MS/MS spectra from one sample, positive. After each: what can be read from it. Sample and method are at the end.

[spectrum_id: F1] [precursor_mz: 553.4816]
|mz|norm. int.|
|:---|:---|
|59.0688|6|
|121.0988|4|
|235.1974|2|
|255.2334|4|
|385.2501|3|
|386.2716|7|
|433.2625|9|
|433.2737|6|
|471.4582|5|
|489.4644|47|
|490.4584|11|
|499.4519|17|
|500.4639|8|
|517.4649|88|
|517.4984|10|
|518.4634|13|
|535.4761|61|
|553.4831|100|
Neutral losses: H2O to 535.4761, 2 H2O to 517.4649, 3 H2O to 499.4519. Formula candidates: C34H65O5+ 0.58. If right, neutral C34H64O5, [M+H]+. Under C34H65O5+: fragment formulas: 535.4761 C34H63O4+, 517.4649 C34H61O3+, 499.4519 C34H59O2+, 489.4644 C33H61O2+, 471.4582 C33H59O+, 255.2334 C16H31O2+. Retention time: 251 s.

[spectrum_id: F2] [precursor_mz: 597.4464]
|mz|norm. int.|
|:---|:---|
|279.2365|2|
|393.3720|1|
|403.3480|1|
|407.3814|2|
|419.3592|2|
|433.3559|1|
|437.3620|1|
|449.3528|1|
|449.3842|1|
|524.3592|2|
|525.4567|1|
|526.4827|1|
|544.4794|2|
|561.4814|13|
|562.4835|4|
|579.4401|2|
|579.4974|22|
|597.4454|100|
Ion formula probably C36H62NaO5+. Another ion of the same compound would help confirm this. Retention time: 141 s.

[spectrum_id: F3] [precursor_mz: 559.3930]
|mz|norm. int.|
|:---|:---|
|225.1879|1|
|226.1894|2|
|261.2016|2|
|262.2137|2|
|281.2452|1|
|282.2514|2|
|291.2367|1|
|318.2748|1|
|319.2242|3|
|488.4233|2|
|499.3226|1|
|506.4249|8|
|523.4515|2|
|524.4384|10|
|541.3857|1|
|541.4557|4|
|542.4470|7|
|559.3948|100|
Neutral losses: H2O to 541.3857. Retention time: 133 s.

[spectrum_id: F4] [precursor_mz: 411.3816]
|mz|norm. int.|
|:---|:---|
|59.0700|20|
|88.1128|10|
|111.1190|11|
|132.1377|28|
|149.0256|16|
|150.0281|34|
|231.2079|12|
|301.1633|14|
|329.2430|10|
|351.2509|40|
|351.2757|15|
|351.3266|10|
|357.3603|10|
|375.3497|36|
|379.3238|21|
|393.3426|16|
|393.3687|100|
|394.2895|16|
Fragments with one fitting formula: 132.1377 C7H18NO+, 88.1128 C5H14N+. Retention time: 220 s.

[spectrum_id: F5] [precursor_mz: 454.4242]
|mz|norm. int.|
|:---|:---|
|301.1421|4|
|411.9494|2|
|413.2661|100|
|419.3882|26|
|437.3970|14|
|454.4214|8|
Ion C28H56NO3+, likely [M+NH4]+ of C28H52O3; structure open. Some main peaks are unassigned, so the spectrum may be mixed. Retention time: 272 s.

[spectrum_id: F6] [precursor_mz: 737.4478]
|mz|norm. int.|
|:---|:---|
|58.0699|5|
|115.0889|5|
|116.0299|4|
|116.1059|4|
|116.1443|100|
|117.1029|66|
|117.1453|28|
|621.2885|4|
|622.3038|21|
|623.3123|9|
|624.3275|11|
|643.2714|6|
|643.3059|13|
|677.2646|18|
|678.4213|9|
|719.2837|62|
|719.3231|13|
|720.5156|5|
Fragments with one fitting formula: 117.1029 C5H13N2O+, 116.1443 C7H18N+. Retention time: 283 s.

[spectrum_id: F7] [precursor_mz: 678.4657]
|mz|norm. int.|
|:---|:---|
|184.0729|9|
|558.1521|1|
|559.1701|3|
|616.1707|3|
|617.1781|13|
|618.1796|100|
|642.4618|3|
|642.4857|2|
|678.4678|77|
Ion formula probably C35H69NO9P+. Some main peaks are unassigned, so the spectrum may be mixed. Retention time: 190 s.

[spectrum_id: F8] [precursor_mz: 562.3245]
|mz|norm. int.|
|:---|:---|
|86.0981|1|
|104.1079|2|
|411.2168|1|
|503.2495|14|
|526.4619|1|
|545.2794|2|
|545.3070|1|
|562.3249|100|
Ion formula probably C26H54KNO7P+. Another ion of the same compound would help confirm this. Retention time: 149 s.

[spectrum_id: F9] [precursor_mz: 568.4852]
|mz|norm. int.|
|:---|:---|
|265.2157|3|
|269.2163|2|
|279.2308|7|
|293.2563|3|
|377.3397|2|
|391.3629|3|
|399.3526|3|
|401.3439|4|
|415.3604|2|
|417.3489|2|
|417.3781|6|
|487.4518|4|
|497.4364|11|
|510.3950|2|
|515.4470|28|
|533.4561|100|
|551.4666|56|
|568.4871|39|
Ion formula probably C34H66NO5+. (p = 0.58). Retention time: 171 s.
Peaks:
  m/z 279.2308 C18H31O2+
  m/z 487.4518 C33H59O2+
  m/z 497.4364 C34H57O2+
  m/z 515.4470 C34H59O3+
  m/z 533.4561 C34H61O4+
  m/z 551.4666 C34H63O5+
  m/z 568.4871 C34H66NO5+ (precursor)

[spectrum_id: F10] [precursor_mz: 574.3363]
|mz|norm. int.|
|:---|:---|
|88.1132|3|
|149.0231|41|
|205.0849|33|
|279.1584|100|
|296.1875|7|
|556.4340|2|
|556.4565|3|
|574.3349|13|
Ion formula probably C32H48NO8+. Another ion of the same compound would help confirm this. (p = 0.68). Retention time: 169 s.
Peaks:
  m/z 149.0231 C8H5O3+
  m/z 205.0849 C12H13O3+
  m/z 279.1584 C16H23O4+
  m/z 296.1875 C16H26NO4+
  m/z 574.3349 C32H48NO8+ (precursor)

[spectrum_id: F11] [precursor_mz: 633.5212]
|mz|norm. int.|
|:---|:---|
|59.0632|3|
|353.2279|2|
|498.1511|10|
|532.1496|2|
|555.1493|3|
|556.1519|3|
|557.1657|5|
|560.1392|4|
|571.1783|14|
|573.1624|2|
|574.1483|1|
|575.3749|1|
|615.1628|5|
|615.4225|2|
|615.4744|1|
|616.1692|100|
Ion formula probably C38H69N2O5+. Another ion of the same compound would help confirm this. Retention time: 106 s.

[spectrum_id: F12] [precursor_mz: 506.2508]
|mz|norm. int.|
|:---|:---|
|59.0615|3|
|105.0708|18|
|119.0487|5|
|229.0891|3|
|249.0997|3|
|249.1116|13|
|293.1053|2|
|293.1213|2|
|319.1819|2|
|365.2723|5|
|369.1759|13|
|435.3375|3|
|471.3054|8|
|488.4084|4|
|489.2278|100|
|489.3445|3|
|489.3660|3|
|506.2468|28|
Ion formula probably C30H36NO6+. (p = 0.57). Retention time: 92 s.
Peaks:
  m/z 105.0708 C8H9+
  m/z 119.0487 C8H7O+
  m/z 249.1116 C14H17O4+
  m/z 489.2278 C30H33O6+

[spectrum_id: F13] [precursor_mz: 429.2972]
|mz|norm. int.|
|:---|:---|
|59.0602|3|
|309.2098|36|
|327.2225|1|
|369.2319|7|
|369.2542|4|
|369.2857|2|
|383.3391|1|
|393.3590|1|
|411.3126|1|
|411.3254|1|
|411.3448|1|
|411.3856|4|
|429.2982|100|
Ion formula probably C22H46KO5+. Another ion of the same compound would help confirm this. Retention time: 158 s.

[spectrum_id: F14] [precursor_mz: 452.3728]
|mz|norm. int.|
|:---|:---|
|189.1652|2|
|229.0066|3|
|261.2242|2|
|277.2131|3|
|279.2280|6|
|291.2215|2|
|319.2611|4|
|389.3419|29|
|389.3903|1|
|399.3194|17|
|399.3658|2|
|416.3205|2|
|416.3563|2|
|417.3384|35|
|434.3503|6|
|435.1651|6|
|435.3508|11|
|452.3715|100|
Ion formula probably C27H50NO4+. A better scan would help confirm this. (p = 0.77). Retention time: 109 s.
Chance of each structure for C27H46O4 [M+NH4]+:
  CC(C)CCCC(C)C1CCC2C3CC(=O)OC(C)(CCCCC(=O)O)C3CCC12C: 0.12
  CC(C)CCCC(C)C1CCC2C(CC(=O)O)C(C3(C)CCC(O)CC3=O)CCC12C: 0.08
  other: 0.80
Peaks:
  m/z 189.1652 C14H21+
  m/z 319.2611 C21H35O2+
  m/z 389.3419 C26H45O2+
  m/z 417.3384 C27H45O3+
  m/z 452.3715 C27H50NO4+ (precursor)

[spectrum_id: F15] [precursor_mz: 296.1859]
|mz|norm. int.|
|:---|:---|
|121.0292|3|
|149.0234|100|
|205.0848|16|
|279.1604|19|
[M+NH4]+ of C16H22O4; probably Dibutyl phthalate, CCCCOC(=O)c1ccccc1C(=O)OCCCC or a near isomer. Class: Benzene and substituted derivatives. (p = 0.90). Retention time: 178 s.
Chance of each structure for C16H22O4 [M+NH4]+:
  Dibutyl phthalate, CCCCOC(=O)c1ccccc1C(=O)OCCCC: 0.45
  Diisobutyl phthalate, CC(C)COC(=O)c1ccccc1C(=O)OCC(C)C: 0.03
  other: 0.52
Peaks:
  m/z 149.0234 C8H5O3+
  m/z 279.1604 C16H23O4+

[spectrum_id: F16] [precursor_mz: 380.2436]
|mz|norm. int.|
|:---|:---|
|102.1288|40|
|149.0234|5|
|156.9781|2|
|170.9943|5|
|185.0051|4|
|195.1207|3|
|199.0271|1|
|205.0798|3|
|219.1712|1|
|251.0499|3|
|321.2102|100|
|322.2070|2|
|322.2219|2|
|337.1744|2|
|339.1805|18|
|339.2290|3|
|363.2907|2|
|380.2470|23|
Fragments with one fitting formula: 102.1288 C6H16N+. Formula candidates: C18H38NO5S+ 0.23. Retention time: 145 s.

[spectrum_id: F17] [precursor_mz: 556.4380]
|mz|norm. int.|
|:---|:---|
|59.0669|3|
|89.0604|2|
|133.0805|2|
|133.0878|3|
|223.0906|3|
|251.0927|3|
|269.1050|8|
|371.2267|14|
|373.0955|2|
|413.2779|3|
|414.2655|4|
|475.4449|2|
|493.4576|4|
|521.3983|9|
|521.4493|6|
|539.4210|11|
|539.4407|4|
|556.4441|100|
Ion C28H62NO9+, likely [M+NH4]+ of C28H58O9; structure open. Retention time: 202 s.

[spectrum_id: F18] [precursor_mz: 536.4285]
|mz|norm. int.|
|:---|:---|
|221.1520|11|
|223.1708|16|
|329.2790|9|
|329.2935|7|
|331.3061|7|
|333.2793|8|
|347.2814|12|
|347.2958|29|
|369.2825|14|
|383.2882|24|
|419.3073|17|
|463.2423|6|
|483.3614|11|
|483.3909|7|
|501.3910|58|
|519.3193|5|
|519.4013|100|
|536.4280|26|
Formula candidates: C32H58NO5+ 0.86. If right, neutral C32H54O5, [M+NH4]+. Under C32H58NO5+: main product ions: 519.4013 C32H55O5+, 501.3910 C32H53O4+, 347.2958 C23H39O2+, 333.2793 C22H37O2+, 223.1708 C14H23O2+, 221.1520 C14H21O2+. Retention time: 140 s.

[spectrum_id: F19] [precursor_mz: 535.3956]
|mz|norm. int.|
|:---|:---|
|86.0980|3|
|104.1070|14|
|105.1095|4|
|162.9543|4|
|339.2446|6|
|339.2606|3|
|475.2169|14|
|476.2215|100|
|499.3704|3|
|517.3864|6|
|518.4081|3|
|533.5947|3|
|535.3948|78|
Ion formula probably C30H56NaO6+. Another ion of the same compound would help confirm this. Retention time: 90 s.

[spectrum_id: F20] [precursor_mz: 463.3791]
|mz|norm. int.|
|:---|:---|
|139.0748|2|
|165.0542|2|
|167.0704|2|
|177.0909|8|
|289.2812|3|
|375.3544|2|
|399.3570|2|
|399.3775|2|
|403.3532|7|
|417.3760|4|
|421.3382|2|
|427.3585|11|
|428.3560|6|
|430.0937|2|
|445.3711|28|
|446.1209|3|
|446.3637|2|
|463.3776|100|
Neutral losses: H2O to 445.3711, 2 H2O to 427.3585, CH2O2 to 417.3760. Formula candidates: C26H55O4S+ 0.21. Retention time: 300 s.

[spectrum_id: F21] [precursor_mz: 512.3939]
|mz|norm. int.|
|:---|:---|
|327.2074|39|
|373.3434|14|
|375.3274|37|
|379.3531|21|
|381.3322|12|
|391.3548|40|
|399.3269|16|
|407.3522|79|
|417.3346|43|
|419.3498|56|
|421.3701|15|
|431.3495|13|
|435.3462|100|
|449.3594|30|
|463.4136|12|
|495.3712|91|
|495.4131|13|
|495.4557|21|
Ion formula probably C29H54NO6+. (p = 0.69). Retention time: 293 s.
Peaks:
  m/z 375.3274 C25H43O2+
  m/z 391.3548 C26H47O2+
  m/z 399.3269 C27H43O2+
  m/z 407.3522 C26H47O3+
  m/z 417.3346 C27H45O3+
  m/z 419.3498 C27H47O3+
  m/z 421.3701 C27H49O3+
  m/z 431.3495 C28H47O3+
  m/z 435.3462 C27H47O4+
  m/z 449.3594 C28H49O4+
  m/z 495.3712 C29H51O6+

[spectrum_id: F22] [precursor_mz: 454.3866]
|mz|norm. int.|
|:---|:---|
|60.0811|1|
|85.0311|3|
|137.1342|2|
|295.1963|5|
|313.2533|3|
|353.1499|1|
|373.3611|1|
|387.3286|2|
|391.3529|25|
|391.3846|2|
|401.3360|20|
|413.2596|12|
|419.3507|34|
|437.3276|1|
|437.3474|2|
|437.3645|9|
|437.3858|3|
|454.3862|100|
Neutral losses: NH3 to 437.3645, H2O + NH3 to 419.3507. Retention time: 140 s.

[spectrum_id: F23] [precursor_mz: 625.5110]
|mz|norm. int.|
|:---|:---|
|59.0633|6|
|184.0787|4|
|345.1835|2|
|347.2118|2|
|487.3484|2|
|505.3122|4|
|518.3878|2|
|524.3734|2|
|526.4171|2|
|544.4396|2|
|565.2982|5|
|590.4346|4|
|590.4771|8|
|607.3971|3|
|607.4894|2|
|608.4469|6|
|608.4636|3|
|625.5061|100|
Neutral losses: H2O + NH3 to 590.4771. Retention time: 111 s.

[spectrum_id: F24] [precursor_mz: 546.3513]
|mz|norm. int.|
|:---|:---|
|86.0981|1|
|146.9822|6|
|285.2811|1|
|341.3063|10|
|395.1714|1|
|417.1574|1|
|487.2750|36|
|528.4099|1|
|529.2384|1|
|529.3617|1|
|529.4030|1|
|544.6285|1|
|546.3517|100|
Composition C26H54NNaO7P+; not identified further. Another ion of the same compound would help confirm this. Retention time: 130 s.

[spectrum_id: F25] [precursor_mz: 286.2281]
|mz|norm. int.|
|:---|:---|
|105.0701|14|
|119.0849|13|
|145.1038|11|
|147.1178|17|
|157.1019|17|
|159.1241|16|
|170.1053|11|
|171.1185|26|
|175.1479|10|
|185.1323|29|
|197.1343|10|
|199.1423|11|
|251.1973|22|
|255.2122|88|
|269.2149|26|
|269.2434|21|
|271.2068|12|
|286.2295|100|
Fragments with one fitting formula: 157.1019 C12H13+, 147.1178 C11H15+, 105.0701 C8H9+. Retention time: 155 s.

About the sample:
Species: Homo sapiens
Study design: Plasma from patients in an intensive weight management clinic was profiled by untargeted metabolomics. Patients differed in glycemic status (normoglycemic, pre-diabetic, diabetic) and in the presence of neuropathy. The design supports comparing these groups.
Material: plasma
Method: reversed-phase LC-MS QTOF positive mode
Neuropathy: no neuropathy
Clinical group: Diabetic
Data set: Metabolomics Workbench ST000744 - GNPS - Metabolomics of intensive weight management clinic (IWMC) weight loss
